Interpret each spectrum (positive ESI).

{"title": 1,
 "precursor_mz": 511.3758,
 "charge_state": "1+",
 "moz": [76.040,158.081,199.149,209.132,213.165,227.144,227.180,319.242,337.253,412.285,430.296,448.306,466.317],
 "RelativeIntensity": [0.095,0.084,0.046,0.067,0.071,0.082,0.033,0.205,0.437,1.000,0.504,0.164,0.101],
 "annotation": ["C2H6NO2+","C7H12NO3+","C15H19+","C16H17+","C16H21+","C16H19O+","","","","C26H38NO3+ loss of C2H13NO3","C26H40NO4+ loss of C2H11NO2","C26H42NO5+ loss of C2H9NO","C26H44NO6+ loss of C2H7N"]}
-> C28H51N2O6+; most likely C28H47NO6 as [M+NH4]+. No structure assigned. Likely class: Steroids and steroid derivatives. (p = 0.84). Observed at 6.6 min. Collision energy 30.
Structure candidates for C28H47NO6 [M+NH4]+, most likely first: CCOC(=O)CNC(=O)CCC(C)C1CCC2C3C(O)CC4CC(O)CCC4(C)C3CC(O)C12C 0.30; none of these 0.70

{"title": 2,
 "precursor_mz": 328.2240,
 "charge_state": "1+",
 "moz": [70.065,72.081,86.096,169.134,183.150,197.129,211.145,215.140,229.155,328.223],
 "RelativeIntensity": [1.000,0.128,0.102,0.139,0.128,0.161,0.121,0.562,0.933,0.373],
 "annotation": ["C4H8N+","C4H10N+","C5H12N+","C9H17N2O+","C10H19N2O+","C10H17N2O2+","C11H19N2O2+","C10H19N2O3+","C11H21N2O3+ loss of C5H9NO","C16H30N3O4+ (precursor)"]}
-> Tentatively Diprotin B, CC(C)CC(NC(=O)C1CCCN1C(=O)C(N)C(C)C)C(=O)O or a related isomer (C16H29N3O4, [M+H]+). (p = 0.52). Observed at 6.6 min. Collision energy 30.
Structure candidates for C16H29N3O4 [M+H]+, most likely first: Diprotin B, CC(C)CC(NC(=O)C1CCCN1C(=O)C(N)C(C)C)C(=O)O 0.30; CCC(C)C(NC(=O)C1CCCN1C(=O)C(N)C(C)C)C(=O)O 0.11; none of these 0.59

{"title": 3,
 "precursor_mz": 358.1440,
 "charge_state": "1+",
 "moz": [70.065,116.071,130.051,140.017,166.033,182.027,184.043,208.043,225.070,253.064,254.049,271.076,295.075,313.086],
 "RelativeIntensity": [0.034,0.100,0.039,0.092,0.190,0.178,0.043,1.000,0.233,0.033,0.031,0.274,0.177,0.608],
 "annotation": ["","C5H10NO2+","","C6H6NOS+","C8H8NOS+","C8H8NO2S+","C8H10NO2S+","C10H10NO2S+","C10H13N2O2S+","","","C11H15N2O4S+ loss of C4H9NO","C13H15N2O4S+ loss of C2H9NO","C13H17N2O5S+ loss of C2H7N"]}
-> Tentative composition C15H24N3O5S+. Likely class: Carboxylic acids and derivatives. (p = 0.70). Observed at 6.6 min. Collision energy 30.
Structure candidates for C15H20N2O5S [M+NH4]+, most likely first: CCOC(=O)C(CSc1cc(NC(C)=O)ccc1O)NC(C)=O (in silico) 0.11; none of these 0.89

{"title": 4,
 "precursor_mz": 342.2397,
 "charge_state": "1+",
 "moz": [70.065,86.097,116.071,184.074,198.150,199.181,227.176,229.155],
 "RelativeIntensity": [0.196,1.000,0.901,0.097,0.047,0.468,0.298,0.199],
 "annotation": ["C4H8N+","C5H12N+","C5H10NO2+","","C11H20NO2+","C11H23N2O+","C12H23N2O2+","C11H21N2O3+"]}
-> Tentatively Ile-Ile-Pro, CCC(C)C(N)C(=O)NC(C(=O)N1CCCC1C(=O)O)C(C)CC or a related isomer (C17H31N3O4, [M+H]+). (p = 0.53). Observed at 6.6 min. Collision energy 30.
Structure candidates for C17H31N3O4 [M+H]+, most likely first: Ile-Ile-Pro, CCC(C)C(N)C(=O)NC(C(=O)N1CCCC1C(=O)O)C(C)CC 0.25; Ile-Leu-Pro, CCC(C)C(N)C(=O)NC(CC(C)C)C(=O)N1CCCC1C(=O)O 0.08; Leu-Ile-Pro, CCC(C)C(NC(=O)C(N)CC(C)C)C(=O)N1CCCC1C(=O)O 0.05; Leu-Leu-Pro, CC(C)CC(N)C(=O)NC(CC(C)C)C(=O)N1CCCC1C(=O)O 0.05; none of these 0.57

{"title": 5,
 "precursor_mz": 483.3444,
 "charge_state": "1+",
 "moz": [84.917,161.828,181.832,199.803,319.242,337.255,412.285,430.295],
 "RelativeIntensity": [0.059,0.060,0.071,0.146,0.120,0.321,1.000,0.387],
 "annotation": ["","","","","C24H31+","","C26H38NO3+ loss of H9NO3",""]}
-> [M+NH4]+ of C26H43NO6; best candidate, uncertain: glycocholic acid, CC(CCC(=O)NCC(=O)O)C1CCC2C3C(O)CC4CC(O)CCC4(C)C3CC(O)C12C. (p = 0.67). Observed at 6.6 min. Collision energy 30.
Structure candidates for C26H43NO6 [M+NH4]+, most likely first: glycocholic acid, CC(CCC(=O)NCC(=O)O)C1CCC2C3C(O)CC4CC(O)CCC4(C)C3CC(O)C12C 0.67; glycohyocholic acid, CC(CCC(=O)NCC(=O)O)C1CCC2C3C(O)C(O)C4CC(O)CCC4(C)C3CCC12C 0.05; none of these 0.28

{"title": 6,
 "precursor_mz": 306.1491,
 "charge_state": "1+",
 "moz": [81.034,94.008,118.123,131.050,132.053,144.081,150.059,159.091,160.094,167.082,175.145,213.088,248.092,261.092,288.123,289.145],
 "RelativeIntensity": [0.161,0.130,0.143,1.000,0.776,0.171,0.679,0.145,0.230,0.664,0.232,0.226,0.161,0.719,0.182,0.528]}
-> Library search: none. Formula candidates: C12H24N3O4S+ (score 0.64, explains 82%). The first would be C12H23N3O4S as [M+H]+. Under C12H24N3O4S+: fragment formulas: 261.092 C10H17N2O4S+, 213.088 C9H13N2O4+, 175.145 C8H19N2O2+, 167.082 C8H11N2O2+, 150.059 C5H12NO2S+, 144.081 C10H10N+, 131.050 C9H7O+, 118.123 C6H16NO+, 81.034 C5H5O+. Losses from the precursor: C2H7N to 261.092. Observed at 6.6 min. Collision energy 30.

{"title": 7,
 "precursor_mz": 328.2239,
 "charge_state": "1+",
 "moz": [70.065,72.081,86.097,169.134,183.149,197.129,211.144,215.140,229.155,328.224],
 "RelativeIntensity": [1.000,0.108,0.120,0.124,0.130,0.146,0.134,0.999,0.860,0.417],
 "annotation": ["C4H8N+","C4H10N+","C5H12N+","C9H17N2O+","C10H19N2O+","C10H17N2O2+","C11H19N2O2+","C10H19N2O3+","C11H21N2O3+ loss of C5H9NO","C16H30N3O4+ (precursor)"]}
-> Tentatively Diprotin B, CC(C)CC(NC(=O)C1CCCN1C(=O)C(N)C(C)C)C(=O)O or a related isomer (C16H29N3O4, [M+H]+). (p = 0.52). Observed at 6.6 min. Collision energy 30.
Structure candidates for C16H29N3O4 [M+H]+, most likely first: Diprotin B, CC(C)CC(NC(=O)C1CCCN1C(=O)C(N)C(C)C)C(=O)O 0.30; CCC(C)C(NC(=O)C1CCCN1C(=O)C(N)C(C)C)C(=O)O 0.11; none of these 0.59

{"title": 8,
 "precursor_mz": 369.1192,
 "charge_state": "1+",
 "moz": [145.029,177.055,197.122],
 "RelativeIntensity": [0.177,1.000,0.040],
 "annotation": ["C9H5O2+","C10H9O3+",""]}
-> [M+H]+ of C17H20O9; probably 3-O-Feruloylquinic acid, COc1cc(C=CC(=O)OC2CC(O)(C(=O)O)CC(O)C2O)ccc1O or a near isomer. (p = 0.75). Observed at 6.6 min. Collision energy 30.
Structure candidates for C17H20O9 [M+H]+, most likely first: 3-O-Feruloylquinic acid, COc1cc(C=CC(=O)OC2CC(O)(C(=O)O)CC(O)C2O)ccc1O 0.11; none of these 0.89

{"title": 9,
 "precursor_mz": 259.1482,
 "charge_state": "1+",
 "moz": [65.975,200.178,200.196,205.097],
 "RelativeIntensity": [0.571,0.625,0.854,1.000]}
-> Ion formula C12H23N2O2S+; adduct and structure open. This scan alone may not settle the call. Observed at 6.7 min. Collision energy 30.

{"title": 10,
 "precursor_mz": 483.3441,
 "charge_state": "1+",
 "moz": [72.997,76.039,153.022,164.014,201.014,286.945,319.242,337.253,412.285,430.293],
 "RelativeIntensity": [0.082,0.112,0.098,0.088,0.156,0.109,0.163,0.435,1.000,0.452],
 "annotation": ["","C2H6NO2+","","","C6H5N2O6+","","C24H31+","C24H33O+","C26H38NO3+ loss of H9NO3",""]}
-> [M+NH4]+ of C26H43NO6; best candidate, uncertain: glycocholic acid, CC(CCC(=O)NCC(=O)O)C1CCC2C3C(O)CC4CC(O)CCC4(C)C3CC(O)C12C. (p = 0.67). Observed at 6.7 min. Collision energy 30.
Structure candidates for C26H43NO6 [M+NH4]+, most likely first: glycocholic acid, CC(CCC(=O)NCC(=O)O)C1CCC2C3C(O)CC4CC(O)CCC4(C)C3CC(O)C12C 0.67; glycohyocholic acid, CC(CCC(=O)NCC(=O)O)C1CCC2C3C(O)C(O)C4CC(O)CCC4(C)C3CCC12C 0.05; none of these 0.28

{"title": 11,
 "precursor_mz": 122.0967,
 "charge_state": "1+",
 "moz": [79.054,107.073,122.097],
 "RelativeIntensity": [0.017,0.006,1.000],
 "annotation": ["C6H7+ loss of C2H5N","C7H9N+•","C8H12N+ (precursor)"]}
-> C8H12N+; most likely C8H11N as [M+H]+. No structure assigned. This scan alone may not settle the call. (p = 0.74). Observed at 6.7 min. Collision energy 30.
Structure candidates for C8H11N [M+H]+, most likely first: 2,4,6-Trimethylpyridine, Cc1cc(C)nc(C)c1 0.37; 2,6-Xylidine, Cc1cccc(C)c1N 0.08; C=C1CCN2C=CCC12 (in silico) 0.04; none of these 0.51

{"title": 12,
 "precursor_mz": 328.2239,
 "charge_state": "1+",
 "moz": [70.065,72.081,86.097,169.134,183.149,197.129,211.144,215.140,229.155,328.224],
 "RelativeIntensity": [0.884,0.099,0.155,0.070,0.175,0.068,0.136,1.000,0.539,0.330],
 "annotation": ["C4H8N+","C4H10N+","C5H12N+","C9H17N2O+","C10H19N2O+","C10H17N2O2+","C11H19N2O2+","C10H19N2O3+","C11H21N2O3+ loss of C5H9NO","C16H30N3O4+ (precursor)"]}
-> Tentatively CCC(C)C(NC(=O)C1CCCN1C(=O)C(N)C(C)C)C(=O)O or a related isomer (C16H29N3O4, [M+H]+). (p = 0.52). Observed at 6.7 min. Collision energy 30.
Structure candidates for C16H29N3O4 [M+H]+, most likely first: Ile-Pro-Val, CCC(C)C(N)C(=O)N1CCCC1C(=O)NC(C(=O)O)C(C)C 0.28; Leu-Pro-Val, CC(C)CC(N)C(=O)N1CCCC1C(=O)NC(C(=O)O)C(C)C 0.10; CCC(C)C(NC(=O)C1CCCN1C(=O)C(N)C(C)C)C(=O)O 0.03; none of these 0.59

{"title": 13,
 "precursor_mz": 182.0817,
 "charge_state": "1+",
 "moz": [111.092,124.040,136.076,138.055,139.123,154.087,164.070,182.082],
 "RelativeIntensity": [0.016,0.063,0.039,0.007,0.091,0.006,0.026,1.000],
 "annotation": ["","C6H6NO2+ loss of C3H6O","C8H10NO+ loss of CH2O2","C7H8NO2+ loss of C2H4O","","C8H12NO2+ loss of CO","C9H10NO2+ loss of H2O","C9H12NO3+ (precursor)"]}
-> Ion formula C9H12NO3+; adduct and structure open. (p = 0.99). Observed at 6.7 min. Collision energy 30.

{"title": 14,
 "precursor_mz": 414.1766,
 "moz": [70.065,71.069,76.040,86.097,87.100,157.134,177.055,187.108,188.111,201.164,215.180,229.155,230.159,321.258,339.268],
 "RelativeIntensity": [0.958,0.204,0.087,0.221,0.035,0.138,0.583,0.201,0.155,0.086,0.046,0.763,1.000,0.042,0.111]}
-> Tentative composition C19H28NO9+. This scan alone may not settle the call. The spectrum may be mixed. Observed at 6.7 min. Collision energy 30.

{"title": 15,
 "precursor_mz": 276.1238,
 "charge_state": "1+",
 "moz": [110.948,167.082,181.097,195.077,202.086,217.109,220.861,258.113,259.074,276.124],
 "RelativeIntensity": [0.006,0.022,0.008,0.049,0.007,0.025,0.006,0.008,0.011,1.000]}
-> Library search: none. No formula scored well. Losses from the precursor: H2O to 258.113. Small ions: 167.082 C8H11N2O2+. Observed at 6.7 min. Collision energy 30.

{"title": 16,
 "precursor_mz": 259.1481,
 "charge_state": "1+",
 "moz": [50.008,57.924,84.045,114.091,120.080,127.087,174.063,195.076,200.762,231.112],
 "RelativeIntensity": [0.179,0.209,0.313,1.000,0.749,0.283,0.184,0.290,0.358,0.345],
 "annotation": ["","","C4H6NO+","C6H12NO+","C8H10N+","C6H11N2O+","","","",""]}
-> Ion formula C12H23N2O2S+; adduct and structure open. This scan alone may not settle the call. (p = 0.92). Observed at 6.7 min. Collision energy 30.

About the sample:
Sample origin: Homo sapiens
Mass spectrometer: Thermo Q Exactive Plus Orbitrap
Method: HILIC, positive mode
Material: jejunum lumen supernatant
Time: time point 13
Run details: factor: Time point 13
Title: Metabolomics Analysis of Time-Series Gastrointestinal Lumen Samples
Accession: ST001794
